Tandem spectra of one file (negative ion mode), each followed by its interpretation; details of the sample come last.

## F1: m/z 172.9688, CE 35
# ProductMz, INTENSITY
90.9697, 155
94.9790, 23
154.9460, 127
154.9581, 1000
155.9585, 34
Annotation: Likely inorganic or metal-containing ion. Estimated probability 0.80. Retention 20.5 min.

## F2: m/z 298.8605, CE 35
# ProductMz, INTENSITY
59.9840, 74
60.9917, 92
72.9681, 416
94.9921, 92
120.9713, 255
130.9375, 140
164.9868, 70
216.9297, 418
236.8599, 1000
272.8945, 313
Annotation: Likely inorganic or metal-containing ion. Estimated probability 0.80. The spectrum may be mixed. Retention 19.9 min.

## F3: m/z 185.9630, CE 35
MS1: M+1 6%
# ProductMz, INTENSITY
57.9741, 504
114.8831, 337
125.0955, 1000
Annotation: Likely inorganic or metal-containing ion. This scan alone may not settle the call. Estimated probability 0.78. Retention 20.3 min.

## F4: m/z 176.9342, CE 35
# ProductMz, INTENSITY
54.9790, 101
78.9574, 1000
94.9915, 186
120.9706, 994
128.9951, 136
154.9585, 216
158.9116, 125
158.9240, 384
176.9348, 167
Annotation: Likely inorganic or metal-containing ion. Estimated probability 0.80. Retention 20.1 min.

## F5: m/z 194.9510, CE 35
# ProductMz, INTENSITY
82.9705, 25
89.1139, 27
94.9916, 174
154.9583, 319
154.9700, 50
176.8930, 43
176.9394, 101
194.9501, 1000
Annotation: Likely inorganic or metal-containing ion. Estimated probability 0.80. Retention 20.3 min.

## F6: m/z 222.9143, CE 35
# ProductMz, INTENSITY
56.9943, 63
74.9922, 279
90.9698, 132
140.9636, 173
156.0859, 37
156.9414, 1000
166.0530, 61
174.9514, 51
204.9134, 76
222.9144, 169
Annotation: Likely inorganic or metal-containing ion. Estimated probability 0.80. The spectrum may be mixed. Retention 20.1 min.

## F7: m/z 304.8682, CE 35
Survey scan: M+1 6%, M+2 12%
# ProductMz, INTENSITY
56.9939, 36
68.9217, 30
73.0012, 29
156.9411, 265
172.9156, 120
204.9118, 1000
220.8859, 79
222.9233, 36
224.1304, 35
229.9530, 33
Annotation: Likely inorganic or metal-containing ion. Estimated probability 0.80. Retention 20.1 min.

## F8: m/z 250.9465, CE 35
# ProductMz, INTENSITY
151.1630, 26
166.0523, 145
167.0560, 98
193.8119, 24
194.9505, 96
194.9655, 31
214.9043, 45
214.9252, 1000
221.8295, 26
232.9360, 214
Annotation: Likely inorganic or metal-containing ion. Estimated probability 0.80. Retention 20.3 min.

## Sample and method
Organism: Mus musculus
Acquired on: Thermo Q Exactive Orbitrap
Time: embryonic day 12
Health: diabetic pregnancy (hyperglycemic)
Treatment: 13C-glucose infusion of dam for 3 hours
Material: fetal heart
Genotype: Akita diabetic dam
Title: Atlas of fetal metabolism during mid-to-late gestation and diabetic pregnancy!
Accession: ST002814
